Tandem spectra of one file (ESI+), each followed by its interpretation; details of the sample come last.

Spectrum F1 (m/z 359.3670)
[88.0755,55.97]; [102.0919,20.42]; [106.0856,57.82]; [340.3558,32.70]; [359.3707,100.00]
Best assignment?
Tentative composition C24H48Na+. Another ion of the same compound would help confirm this. Retention time: 929 s.

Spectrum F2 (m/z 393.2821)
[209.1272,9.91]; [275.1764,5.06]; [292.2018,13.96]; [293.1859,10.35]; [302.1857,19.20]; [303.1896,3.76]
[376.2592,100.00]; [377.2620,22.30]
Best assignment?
[M+NH4]+ of C21H33N3O3; a weak lead is CC(C)(C)C(=O)Nc1cc(NC(=O)C(C)(C)C)cc(NC(=O)C(C)(C)C)c1 or something close to it. Class: Benzene and substituted derivatives. Retention time: 790 s.
Annotated peaks: 209.1272 C11H17N2O2+ (C10H20N2O lost) | 275.1764 C16H23N2O2+ (C5H14N2O lost) | 292.2018 C16H26N3O2+ (C5H11NO lost) | 293.1859 C16H25N2O3+ (C5H12N2 lost) | 376.2592 C21H34N3O3+ (NH3 lost)
Ranked candidates for C21H33N3O3 [M+NH4]+: CC(C)(C)C(=O)Nc1cc(NC(=O)C(C)(C)C)cc(NC(=O)C(C)(C)C)c1: 0.39 | N-[3,5-bis(2-methylbutanoylamino)phenyl]-2-methylbutanamide, CCC(C)C(=O)Nc1cc(NC(=O)C(C)CC)cc(NC(=O)C(C)CC)c1: 0.05 | other: 0.56

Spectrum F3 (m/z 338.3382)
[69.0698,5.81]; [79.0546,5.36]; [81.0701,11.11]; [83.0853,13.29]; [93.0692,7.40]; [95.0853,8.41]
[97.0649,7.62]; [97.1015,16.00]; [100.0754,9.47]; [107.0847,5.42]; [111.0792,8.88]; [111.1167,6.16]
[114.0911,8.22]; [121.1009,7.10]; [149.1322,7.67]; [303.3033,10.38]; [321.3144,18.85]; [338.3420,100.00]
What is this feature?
Ion C22H44NO+, likely [M+H]+ of C22H43NO; structure open. Class: Fatty Acyls. Retention time: 1095 s.
Annotated peaks: 69.0698 C5H9+ | 79.0546 C6H7+ | 81.0701 C6H9+ | 83.0853 C6H11+ | 93.0692 C7H9+ | 95.0853 C7H11+ | 97.0649 C6H9O+ | 97.1015 C7H13+ | 100.0754 C5H10NO+ | 107.0847 C8H11+ | 111.0792 C7H11O+ | 111.1167 C8H15+ | 114.0911 C6H12NO+ | 121.1009 C9H13+ | 149.1322 C11H17+ (C11H27NO lost) | 303.3033 C22H39+ (H2O + NH3 lost) | 321.3144 C22H41O+ (NH3 lost) | 338.3420 C22H44NO+ (precursor)

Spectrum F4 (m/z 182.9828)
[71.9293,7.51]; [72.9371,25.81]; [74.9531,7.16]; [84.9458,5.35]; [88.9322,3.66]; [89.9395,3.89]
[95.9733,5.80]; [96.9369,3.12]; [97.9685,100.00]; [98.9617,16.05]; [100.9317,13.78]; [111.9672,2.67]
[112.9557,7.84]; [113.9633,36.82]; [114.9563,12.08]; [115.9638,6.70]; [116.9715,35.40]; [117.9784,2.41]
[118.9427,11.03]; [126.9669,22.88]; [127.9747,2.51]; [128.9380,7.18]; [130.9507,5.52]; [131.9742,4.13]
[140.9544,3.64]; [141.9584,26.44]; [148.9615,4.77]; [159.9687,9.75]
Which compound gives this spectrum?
Likely inorganic or metal-containing ion. Retention time: 1380 s.

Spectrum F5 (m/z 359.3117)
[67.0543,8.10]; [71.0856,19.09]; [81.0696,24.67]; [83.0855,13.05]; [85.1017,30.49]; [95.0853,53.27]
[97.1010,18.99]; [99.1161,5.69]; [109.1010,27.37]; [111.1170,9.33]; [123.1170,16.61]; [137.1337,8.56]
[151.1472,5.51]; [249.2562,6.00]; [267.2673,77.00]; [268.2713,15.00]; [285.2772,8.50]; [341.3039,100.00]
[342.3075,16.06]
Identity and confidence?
Probably MG 18:0, C21H42O4, as [M+H]+. Retention time: 1019 s.
Annotated peaks: 67.0543 C5H7+ | 71.0856 C5H11+ | 81.0696 C6H9+ | 83.0855 C6H11+ | 85.1017 C6H13+ | 95.0853 C7H11+ | 97.1010 C7H13+ | 99.1161 C7H15+ | 109.1010 C8H13+ | 111.1170 C8H15+ | 123.1170 C9H15+ | 137.1337 C10H17+ | 151.1472 C11H19+ | 249.2562 C18H33+ (C3H10O4 lost) | 267.2673 C18H35O+ (C3H8O3 lost) | 285.2772 C18H37O2+ (C3H6O2 lost) | 341.3039 C21H41O3+ (H2O lost)

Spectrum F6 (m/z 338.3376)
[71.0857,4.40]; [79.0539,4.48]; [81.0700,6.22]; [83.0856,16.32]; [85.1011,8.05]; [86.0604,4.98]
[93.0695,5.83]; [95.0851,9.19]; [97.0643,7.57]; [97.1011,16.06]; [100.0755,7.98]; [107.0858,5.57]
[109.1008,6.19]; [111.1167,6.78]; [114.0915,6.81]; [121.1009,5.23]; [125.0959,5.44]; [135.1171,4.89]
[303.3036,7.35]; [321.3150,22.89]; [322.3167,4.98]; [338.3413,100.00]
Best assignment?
Tentative composition C22H44NO+. Retention time: 1097 s.
Annotated peaks: 71.0857 C5H11+ | 79.0539 C6H7+ | 81.0700 C6H9+ | 83.0856 C6H11+ | 85.1011 C6H13+ | 86.0604 C4H8NO+ | 93.0695 C7H9+ | 95.0851 C7H11+ | 97.0643 C6H9O+ | 97.1011 C7H13+ | 100.0755 C5H10NO+ | 107.0858 C8H11+ | 109.1008 C8H13+ | 111.1167 C8H15+ | 114.0915 C6H12NO+ | 121.1009 C9H13+ | 125.0959 C8H13O+ | 135.1171 C10H15+ | 303.3036 C22H39+ (H2O + NH3 lost) | 321.3150 C22H41O+ (NH3 lost) | 338.3413 C22H44NO+ (precursor)

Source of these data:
Mass spectrometer: impact
Sample metadata: run type: blank
Title: Burkholderia trimethoprim LB
